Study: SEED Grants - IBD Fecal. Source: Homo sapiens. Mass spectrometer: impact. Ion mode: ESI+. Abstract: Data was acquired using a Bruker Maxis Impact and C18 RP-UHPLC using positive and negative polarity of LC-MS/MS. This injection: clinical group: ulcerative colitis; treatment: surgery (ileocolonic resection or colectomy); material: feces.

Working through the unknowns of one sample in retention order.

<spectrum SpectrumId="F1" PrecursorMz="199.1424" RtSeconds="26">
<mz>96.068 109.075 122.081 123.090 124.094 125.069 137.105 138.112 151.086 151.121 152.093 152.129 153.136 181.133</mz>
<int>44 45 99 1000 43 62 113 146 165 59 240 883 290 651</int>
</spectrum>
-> Neutral losses: CH2O2 to 153.136. Likely formula C10H18N2O2 ([M+H]+, ion C10H19N2O2+). Likely class: Azoles. (p = 0.82)

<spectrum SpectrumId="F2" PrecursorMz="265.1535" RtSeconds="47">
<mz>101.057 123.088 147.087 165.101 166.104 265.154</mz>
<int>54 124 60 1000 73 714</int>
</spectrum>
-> Ranked ion formulas (unconfirmed): C14H21N2O3+, score 0.29. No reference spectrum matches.

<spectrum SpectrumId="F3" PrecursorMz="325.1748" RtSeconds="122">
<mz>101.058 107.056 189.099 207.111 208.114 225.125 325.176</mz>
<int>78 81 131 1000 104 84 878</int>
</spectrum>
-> Ranked ion formulas (unconfirmed): C16H25N2O5+, score 0.37. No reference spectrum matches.

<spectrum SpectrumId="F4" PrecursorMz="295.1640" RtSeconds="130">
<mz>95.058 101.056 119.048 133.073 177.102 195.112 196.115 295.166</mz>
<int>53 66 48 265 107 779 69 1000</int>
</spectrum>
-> Ranked ion formulas (unconfirmed): C15H23N2O4+, score 0.23. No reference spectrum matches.

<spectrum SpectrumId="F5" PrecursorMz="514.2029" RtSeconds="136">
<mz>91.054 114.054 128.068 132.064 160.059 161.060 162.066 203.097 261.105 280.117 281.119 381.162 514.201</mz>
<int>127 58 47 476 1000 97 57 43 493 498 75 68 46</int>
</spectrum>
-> [M+H]+ of C22H31N3O11, probably O=C(O)CN(CCN(CC(=O)O)CC(=O)O)CCN(CC(=O)O)C(COCc1ccccc1)C(=O)O. Likely class: Carboxylic acids and derivatives. (p = 0.73).
Structure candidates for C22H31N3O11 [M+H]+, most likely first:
- O=C(O)CN(CCN(CC(=O)O)CC(=O)O)CCN(CC(=O)O)C(COCc1ccccc1)C(=O)O (0.73)
- none of these (0.27)

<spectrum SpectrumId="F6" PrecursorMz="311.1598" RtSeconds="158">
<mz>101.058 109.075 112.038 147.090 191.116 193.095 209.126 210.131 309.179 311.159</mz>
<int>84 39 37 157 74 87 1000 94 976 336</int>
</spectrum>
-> Likely formula C15H22N2O5 ([M+H]+, ion C15H23N2O5+). A better scan would help confirm this. (p = 0.76)

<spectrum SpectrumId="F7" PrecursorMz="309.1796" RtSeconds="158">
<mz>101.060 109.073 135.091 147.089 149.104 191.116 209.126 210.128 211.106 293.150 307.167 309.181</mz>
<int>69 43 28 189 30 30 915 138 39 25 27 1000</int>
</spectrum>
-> Fragments with one fitting formula: 101.060 C5H9O2+. Ranked ion formulas (unconfirmed): C16H25N2O4+, score 0.33. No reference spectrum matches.

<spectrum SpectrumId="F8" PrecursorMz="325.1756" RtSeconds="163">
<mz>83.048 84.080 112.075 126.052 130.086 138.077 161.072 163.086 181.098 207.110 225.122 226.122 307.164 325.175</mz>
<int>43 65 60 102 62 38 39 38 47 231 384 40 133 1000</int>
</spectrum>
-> Tentative composition C16H25N2O5+. A better scan would help confirm this. (p = 0.78)

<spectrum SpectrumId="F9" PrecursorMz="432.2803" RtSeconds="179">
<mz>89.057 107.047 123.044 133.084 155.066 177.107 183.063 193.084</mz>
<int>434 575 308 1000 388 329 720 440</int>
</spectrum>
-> [M+NH4]+ of C18H38O10, probably Nonaethylene glycol, OCCOCCOCCOCCOCCOCCOCCOCCOCCO. Likely class: Organooxygen compounds. (p = 0.73).
Structure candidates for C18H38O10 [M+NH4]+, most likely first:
- Nonaethylene glycol, OCCOCCOCCOCCOCCOCCOCCOCCOCCO (0.73)
- none of these (0.27)

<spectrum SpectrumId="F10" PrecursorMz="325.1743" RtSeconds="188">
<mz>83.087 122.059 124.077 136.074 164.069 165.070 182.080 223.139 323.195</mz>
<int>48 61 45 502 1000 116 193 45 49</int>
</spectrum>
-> Tentative composition C16H25N2O5+. The call may need more than this one scan. (p = 0.58)

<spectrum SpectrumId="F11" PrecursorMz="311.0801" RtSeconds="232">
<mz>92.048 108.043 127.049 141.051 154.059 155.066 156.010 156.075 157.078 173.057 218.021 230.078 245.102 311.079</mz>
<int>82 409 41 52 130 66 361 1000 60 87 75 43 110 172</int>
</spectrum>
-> [M+H]+ of C12H14N4O4S, probably Sulfadimethoxine, COc1cc(NS(=O)(=O)c2ccc(N)cc2)nc(OC)n1. Likely class: Benzene and substituted derivatives. (p = 0.79).
Structure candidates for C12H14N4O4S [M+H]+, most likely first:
- Sulfadimethoxine, COc1cc(NS(=O)(=O)c2ccc(N)cc2)nc(OC)n1 (0.79)
- sulphamoprine, COc1cc(OC)nc(NS(=O)(=O)c2ccc(N)cc2)n1 (0.09)
- Sulfadoxine, COc1ncnc(NS(=O)(=O)c2ccc(N)cc2)c1OC (0.05)
- none of these (0.07)

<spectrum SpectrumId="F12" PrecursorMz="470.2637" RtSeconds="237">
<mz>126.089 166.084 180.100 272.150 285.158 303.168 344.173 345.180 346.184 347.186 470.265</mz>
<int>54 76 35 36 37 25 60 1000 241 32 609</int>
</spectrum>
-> Ranked ion formulas (unconfirmed): C26H36N3O5+, score 0.14. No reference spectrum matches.

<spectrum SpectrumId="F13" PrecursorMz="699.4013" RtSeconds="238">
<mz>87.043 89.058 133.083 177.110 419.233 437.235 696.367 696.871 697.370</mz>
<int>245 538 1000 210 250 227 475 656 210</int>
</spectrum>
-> Fragments with one fitting formula: 89.058 C4H9O2+, 87.043 C4H7O2+. Possible markers: 89.058 (polyethylene glycol unit). Formula: undetermined. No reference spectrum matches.

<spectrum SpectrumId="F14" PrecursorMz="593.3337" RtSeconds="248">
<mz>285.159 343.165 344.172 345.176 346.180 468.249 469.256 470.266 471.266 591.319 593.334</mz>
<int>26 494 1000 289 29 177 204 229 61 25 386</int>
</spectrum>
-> Likely formula C33H44N4O6 ([M+H]+, ion C33H45N4O6+). Likely class: Tetrapyrroles and derivatives. (p = 0.88).
Structure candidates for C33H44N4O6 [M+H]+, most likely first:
- CCC1=C(C)C(=O)NC1CC1=NC(=Cc2[nH]c(CC3NC(=O)C(CC)C3C)c(C)c2CCC(=O)O)C(CCC(=O)O)=C1C (in silico) (0.12)
- CCC=C(C)C(Cc1[nH]c(C=C2N=C(CC3NC(=O)C(C)=C3CC)C(C)=C2CCC(=O)O)c(CCC(=O)O)c1C)NC=O (0.04)
- none of these (0.84)

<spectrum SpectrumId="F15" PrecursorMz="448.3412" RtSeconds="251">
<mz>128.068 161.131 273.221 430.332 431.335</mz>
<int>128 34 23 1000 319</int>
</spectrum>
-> Ion formula C27H46NO4+; adduct and structure open.

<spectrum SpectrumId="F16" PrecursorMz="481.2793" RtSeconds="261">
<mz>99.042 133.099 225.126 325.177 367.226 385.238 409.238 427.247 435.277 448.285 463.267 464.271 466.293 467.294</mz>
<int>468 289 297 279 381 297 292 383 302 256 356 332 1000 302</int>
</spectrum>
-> Neutral losses: H2O to 463.267. Likely formula C26H40O8 ([M+H]+, ion C26H41O8+). A better scan would help confirm this. (p = 0.75)

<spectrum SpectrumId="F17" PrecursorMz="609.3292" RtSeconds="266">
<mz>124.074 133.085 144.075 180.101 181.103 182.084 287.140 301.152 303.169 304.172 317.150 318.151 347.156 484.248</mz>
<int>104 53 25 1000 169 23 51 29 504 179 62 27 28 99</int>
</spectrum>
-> Likely formula C33H44N4O7 ([M+H]+, ion C33H45N4O7+). Likely class: Tetrapyrroles and derivatives. (p = 0.87).
Structure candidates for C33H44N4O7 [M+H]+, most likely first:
- CCC1=C(C)C(Cc2[nH]c(Cc3[nH]c(CC4NC(=O)C(C)=C4CCO)c(C)c3CCC(=O)O)c(CCC(=O)O)c2C)NC1=O (0.30)
- CC=C1C(=O)NC(Cc2[nH]c(Cc3[nH]c(=CC4NC(=O)C(C)C4CC)c(=CO)c3CCC(=O)O)c(CCC(=O)O)c2C)C1C (0.04)
- CCC1C(=O)NC(Cc2[nH]c(Cc3[nH]c(C=C4NC(=O)C(C)C4CC)c(C)c3CCC(=O)O)c(CCC(=O)O)c2C)C1=CO (0.04)
- none of these (0.62)

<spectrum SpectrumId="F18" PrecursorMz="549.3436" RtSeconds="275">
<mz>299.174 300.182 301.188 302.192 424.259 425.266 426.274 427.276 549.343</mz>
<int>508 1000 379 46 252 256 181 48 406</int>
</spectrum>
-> Likely formula C32H44N4O4 ([M+H]+, ion C32H45N4O4+). Likely class: Tetrapyrroles and derivatives. A better scan would help confirm this. (p = 0.89)

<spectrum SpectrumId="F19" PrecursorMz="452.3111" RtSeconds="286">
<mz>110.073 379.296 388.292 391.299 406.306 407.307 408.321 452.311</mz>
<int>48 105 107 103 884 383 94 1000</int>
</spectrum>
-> Neutral losses: CH2O2 + H2O to 388.292. Likely formula C24H41N3O5 ([M+H]+, ion C24H42N3O5+). (p = 0.79).
Structure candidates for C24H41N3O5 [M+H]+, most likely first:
- O=C(O)CCCCCCCCCCCCCCCCC(=O)NC(Cc1cnc[nH]1)C(=O)O (in silico) (0.17)
- none of these (0.83)

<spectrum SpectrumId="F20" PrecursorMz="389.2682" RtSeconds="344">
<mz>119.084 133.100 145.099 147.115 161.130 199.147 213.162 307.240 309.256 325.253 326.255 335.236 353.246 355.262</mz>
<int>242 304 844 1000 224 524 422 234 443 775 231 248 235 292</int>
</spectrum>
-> Tentatively 3,12-Diketocholanic acid, CC(CCC(=O)O)C1CCC2C3CCC4CC(=O)CCC4(C)C3CC(=O)C12C (C24H36O4, [M+H]+). Likely class: Steroids and steroid derivatives. (p = 0.67).
Structure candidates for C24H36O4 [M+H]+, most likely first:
- 3,12-Diketocholanic acid, CC(CCC(=O)O)C1CCC2C3CCC4CC(=O)CCC4(C)C3CC(=O)C12C (0.67)
- 7,12-Dioxo-5beta-cholan-24-oic acid, CC(CCC(=O)O)C1CCC2C3C(=O)CC4CCCCC4(C)C3CC(=O)C12C (0.03)
- none of these (0.30)

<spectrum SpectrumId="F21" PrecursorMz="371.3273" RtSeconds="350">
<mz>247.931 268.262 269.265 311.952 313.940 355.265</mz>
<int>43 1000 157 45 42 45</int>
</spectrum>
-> Tentative composition C21H43N2O3+. (p = 0.77)

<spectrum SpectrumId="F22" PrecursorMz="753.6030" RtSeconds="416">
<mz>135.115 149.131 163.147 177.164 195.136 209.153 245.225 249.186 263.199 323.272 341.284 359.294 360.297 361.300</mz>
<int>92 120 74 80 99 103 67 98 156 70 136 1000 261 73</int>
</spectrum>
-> Ion formula C48H81O6+; adduct and structure open.

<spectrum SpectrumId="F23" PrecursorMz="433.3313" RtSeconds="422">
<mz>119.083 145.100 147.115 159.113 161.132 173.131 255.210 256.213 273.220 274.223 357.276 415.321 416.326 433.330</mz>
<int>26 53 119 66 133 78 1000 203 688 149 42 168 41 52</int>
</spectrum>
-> [M+H]+ of C27H44O4; a weak lead is Barbourgenin, CC1C2C(CC3C4CCC5CC(O)CCC5(C)C4CCC32C)OC12CCC(CO)CO2 or something close to it. (p = 0.50)

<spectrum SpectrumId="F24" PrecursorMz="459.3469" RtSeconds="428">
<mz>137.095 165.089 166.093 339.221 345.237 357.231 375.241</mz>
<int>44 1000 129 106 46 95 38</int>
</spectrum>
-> Likely formula C29H46O4 ([M+H]+, ion C29H47O4+). Likely class: Prenol lipids. A better scan would help confirm this. (p = 0.84)

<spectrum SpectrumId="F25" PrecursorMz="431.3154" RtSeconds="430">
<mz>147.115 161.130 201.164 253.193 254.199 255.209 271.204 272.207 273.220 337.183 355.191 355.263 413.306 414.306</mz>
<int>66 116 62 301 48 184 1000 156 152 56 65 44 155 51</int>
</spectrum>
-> Likely formula C27H42O4 ([M+H]+, ion C27H43O4+). Likely class: Steroids and steroid derivatives. (p = 0.81).
Structure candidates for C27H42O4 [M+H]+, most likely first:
- Isonarthogenin, CC1C2C(CC3C4CC=C5CC(O)CCC5(C)C4CCC32C)OC12CCC(CO)CO2 (0.05)
- CC1C2C(CC3C4CCC5CC(O)CCC5(C)C4C=CC32C)OC12CCC(C)(O)CO2 (0.05)
- CC(C=O)CCC1(O)OC2CC3C4CC=C5CC(O)CCC5(C)C4CCC3(C)C2C1C (0.04)
- Nuatigenin, CC1C2C(CC3C4CC=C5CC(O)CCC5(C)C4CCC32C)OC12CCC(C)(CO)O2 (0.03)
- CC(CCC1OC2CC3C4CC=C5CC(O)CCC5(C)C4CCC3(C)C2C1C)C(=O)O (0.03)
- none of these (0.80)

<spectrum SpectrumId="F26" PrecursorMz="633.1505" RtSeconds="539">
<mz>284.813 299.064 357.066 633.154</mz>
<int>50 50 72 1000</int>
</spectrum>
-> Likely siloxane background ion. A better scan would help confirm this. (p = 0.93)

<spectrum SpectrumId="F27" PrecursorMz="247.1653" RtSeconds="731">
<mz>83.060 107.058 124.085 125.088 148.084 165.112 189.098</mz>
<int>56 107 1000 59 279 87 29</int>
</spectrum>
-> Tentative composition C12H19N6+. (p = 0.74)

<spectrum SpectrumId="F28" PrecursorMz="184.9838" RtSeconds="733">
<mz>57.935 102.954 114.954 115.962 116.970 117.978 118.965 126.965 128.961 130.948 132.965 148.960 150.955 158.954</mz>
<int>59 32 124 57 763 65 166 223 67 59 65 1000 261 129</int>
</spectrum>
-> Likely inorganic or metal-containing ion. (p = 0.80)

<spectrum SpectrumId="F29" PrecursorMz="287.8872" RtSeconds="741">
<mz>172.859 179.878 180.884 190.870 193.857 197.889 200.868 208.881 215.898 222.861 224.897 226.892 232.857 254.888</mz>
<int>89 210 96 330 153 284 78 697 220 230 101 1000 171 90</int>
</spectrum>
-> Likely inorganic or metal-containing ion. (p = 0.80)

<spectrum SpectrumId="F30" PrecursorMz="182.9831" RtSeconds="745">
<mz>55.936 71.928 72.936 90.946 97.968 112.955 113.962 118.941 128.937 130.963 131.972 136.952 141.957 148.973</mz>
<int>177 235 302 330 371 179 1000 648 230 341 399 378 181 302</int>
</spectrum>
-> Likely inorganic or metal-containing ion. (p = 0.80)
